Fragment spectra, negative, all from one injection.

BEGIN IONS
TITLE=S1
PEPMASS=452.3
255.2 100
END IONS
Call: Probably LPE 16:0, C21H44NO7P, as [M-H]-. Estimated probability 0.83.

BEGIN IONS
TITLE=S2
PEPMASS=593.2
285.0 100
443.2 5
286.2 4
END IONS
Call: Tentative composition C27H29O15-. Likely class: Flavonoids. Estimated probability 0.62.
Chance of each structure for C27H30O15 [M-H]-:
Kaempferol-7-O-neohesperidoside, CC1OC(OC2C(Oc3cc(O)c4c(=O)c(O)c(-c5ccc(O)cc5)oc4c3)OC(CO)C(O)C2O)C(O)C(O)C1O, p=0.14
kaempferol-3-O-rutinoside, CC1OC(OCC2OC(Oc3c(-c4ccc(O)cc4)oc4cc(O)cc(O)c4c3=O)C(O)C(O)C2O)C(O)C(O)C1O, p=0.03
Kaempferol 7-O-rutinoside, CC1OC(OCC2OC(Oc3cc(O)c4c(=O)c(O)c(-c5ccc(O)cc5)oc4c3)C(O)C(O)C2O)C(O)C(O)C1O, p=0.03
Veronicastroside, CC1OC(OC2C(Oc3cc(O)c4c(=O)cc(-c5ccc(O)c(O)c5)oc4c3)OC(CO)C(O)C2O)C(O)C(O)C1O, p=0.03
something else, p=0.77

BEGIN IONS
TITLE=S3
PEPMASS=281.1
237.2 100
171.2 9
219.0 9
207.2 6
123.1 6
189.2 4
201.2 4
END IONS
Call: Tentative composition C15H21O5-.

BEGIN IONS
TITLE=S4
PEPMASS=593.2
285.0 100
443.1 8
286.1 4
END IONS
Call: [M-H]- of C27H30O15; a weak lead is Datiscetin-3-O-rutinoside, CC1OC(OCC2OC(Oc3c(-c4ccccc4O)oc4cc(O)cc(O)c4c3=O)C(O)C(O)C2O)C(O)C(O)C1O or something close to it. Likely class: Flavonoids. Estimated probability 0.56.
Chance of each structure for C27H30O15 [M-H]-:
Veronicastroside, CC1OC(OC2C(Oc3cc(O)c4c(=O)cc(-c5ccc(O)c(O)c5)oc4c3)OC(CO)C(O)C2O)C(O)C(O)C1O, p=0.21
Kaempferol-7-O-neohesperidoside, CC1OC(OC2C(Oc3cc(O)c4c(=O)c(O)c(-c5ccc(O)cc5)oc4c3)OC(CO)C(O)C2O)C(O)C(O)C1O, p=0.06
kaempferol-3-O-rutinoside, CC1OC(OCC2OC(Oc3c(-c4ccc(O)cc4)oc4cc(O)cc(O)c4c3=O)C(O)C(O)C2O)C(O)C(O)C1O, p=0.05
Kaempferol 7-O-rutinoside, CC1OC(OCC2OC(Oc3cc(O)c4c(=O)c(O)c(-c5ccc(O)cc5)oc4c3)C(O)C(O)C2O)C(O)C(O)C1O, p=0.04
Datiscetin-3-O-rutinoside, CC1OC(OCC2OC(Oc3c(-c4ccccc4O)oc4cc(O)cc(O)c4c3=O)C(O)C(O)C2O)C(O)C(O)C1O, p=0.03
something else, p=0.61

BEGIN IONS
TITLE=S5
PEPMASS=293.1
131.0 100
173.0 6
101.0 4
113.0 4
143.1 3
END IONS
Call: Tentative composition C12H21O8-.

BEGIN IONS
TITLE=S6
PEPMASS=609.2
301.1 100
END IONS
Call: [M-H]- of C28H34O15; a weak lead is Hesperidin, COc1ccc(C2CC(=O)c3c(O)cc(OC4OC(COC5OC(C)C(O)C(O)C5O)C(O)C(O)C4O)cc3O2)cc1O or something close to it. Estimated probability 0.61.
Chance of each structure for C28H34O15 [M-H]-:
Hesperidin, COc1ccc(C2CC(=O)c3c(O)cc(OC4OC(COC5OC(C)C(O)C(O)C5O)C(O)C(O)C4O)cc3O2)cc1O, p=0.61
something else, p=0.39

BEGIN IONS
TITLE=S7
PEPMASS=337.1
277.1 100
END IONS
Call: Tentative composition C14H11F6N2O-. Estimated probability 0.62.

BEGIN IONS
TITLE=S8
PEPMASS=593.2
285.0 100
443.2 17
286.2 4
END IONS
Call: [M-H]- of C27H30O15; a weak lead is kaempferol-3-O-rutinoside, CC1OC(OCC2OC(Oc3c(-c4ccc(O)cc4)oc4cc(O)cc(O)c4c3=O)C(O)C(O)C2O)C(O)C(O)C1O or something close to it. Estimated probability 0.53.
Chance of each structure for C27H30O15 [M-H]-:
kaempferol-3-O-rutinoside, CC1OC(OCC2OC(Oc3c(-c4ccc(O)cc4)oc4cc(O)cc(O)c4c3=O)C(O)C(O)C2O)C(O)C(O)C1O, p=0.53
something else, p=0.47

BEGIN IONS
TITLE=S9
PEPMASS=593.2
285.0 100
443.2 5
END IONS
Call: [M-H]- of C27H30O15; a weak lead is kaempferol-3-O-rutinoside, CC1OC(OCC2OC(Oc3c(-c4ccc(O)cc4)oc4cc(O)cc(O)c4c3=O)C(O)C(O)C2O)C(O)C(O)C1O or something close to it. Estimated probability 0.64.
Chance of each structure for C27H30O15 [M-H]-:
kaempferol-3-O-rutinoside, CC1OC(OCC2OC(Oc3c(-c4ccc(O)cc4)oc4cc(O)cc(O)c4c3=O)C(O)C(O)C2O)C(O)C(O)C1O, p=0.43
Kaempferol-7-O-neohesperidoside, CC1OC(OC2C(Oc3cc(O)c4c(=O)c(O)c(-c5ccc(O)cc5)oc4c3)OC(CO)C(O)C2O)C(O)C(O)C1O, p=0.03
something else, p=0.54

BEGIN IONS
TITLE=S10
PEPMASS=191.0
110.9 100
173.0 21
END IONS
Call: Tentative composition C6H7O7-.

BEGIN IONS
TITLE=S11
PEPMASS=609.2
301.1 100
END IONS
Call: Tentative composition C28H33O15-. Estimated probability 0.50.

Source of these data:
MS platform: LTQ-FT
